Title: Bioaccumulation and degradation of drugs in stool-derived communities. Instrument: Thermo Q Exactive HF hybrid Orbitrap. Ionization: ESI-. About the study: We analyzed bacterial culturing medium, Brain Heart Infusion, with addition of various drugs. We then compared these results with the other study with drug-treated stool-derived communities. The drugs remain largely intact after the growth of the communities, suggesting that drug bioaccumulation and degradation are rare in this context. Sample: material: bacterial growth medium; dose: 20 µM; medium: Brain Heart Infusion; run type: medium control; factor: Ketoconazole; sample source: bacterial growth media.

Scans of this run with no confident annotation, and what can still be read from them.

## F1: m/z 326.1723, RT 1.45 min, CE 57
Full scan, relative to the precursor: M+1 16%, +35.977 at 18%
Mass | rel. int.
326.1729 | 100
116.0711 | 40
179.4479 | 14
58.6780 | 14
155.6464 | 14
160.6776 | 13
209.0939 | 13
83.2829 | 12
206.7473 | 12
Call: Ion formula C15H24N3O5-; adduct and structure open. This scan alone may not settle the call.

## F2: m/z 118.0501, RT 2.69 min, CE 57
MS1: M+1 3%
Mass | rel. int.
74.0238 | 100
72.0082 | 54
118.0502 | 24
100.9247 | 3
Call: [M-H]- of C4H9NO3, probably threonine, CC(O)C(N)C(=O)O. Confidence 0.86.
Candidates for C4H9NO3 [M-H]-, with the chance of each: threonine, CC(O)C(N)C(=O)O: 0.86 | 2,3-dihydroxybutanamide, CC(O)C(O)C(N)=O: 0.04 | not listed: 0.10
Peak assignments: 72.0082 C2H2NO2- loss of C2H6O | 74.0238 C2H4NO2- glycinate | 118.0502 C4H8NO3- precursor

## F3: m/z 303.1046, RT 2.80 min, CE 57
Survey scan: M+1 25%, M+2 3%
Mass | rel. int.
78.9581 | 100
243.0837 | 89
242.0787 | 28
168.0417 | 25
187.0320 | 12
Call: C9H21NO8P-; most likely C7H18NO6P as [M+CH3COO]-. No structure assigned. What was isolated is the M+1 isotope of that ion. Confidence 0.93.

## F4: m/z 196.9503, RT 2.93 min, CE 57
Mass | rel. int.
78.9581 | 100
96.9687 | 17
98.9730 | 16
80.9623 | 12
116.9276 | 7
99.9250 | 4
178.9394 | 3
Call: Likely inorganic or metal-containing ion. Confidence 0.80. The spectrum may be mixed.

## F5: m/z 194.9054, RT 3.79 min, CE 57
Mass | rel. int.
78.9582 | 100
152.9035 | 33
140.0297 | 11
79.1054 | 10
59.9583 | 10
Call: Likely inorganic or metal-containing ion. Confidence 0.65. The spectrum may be mixed.
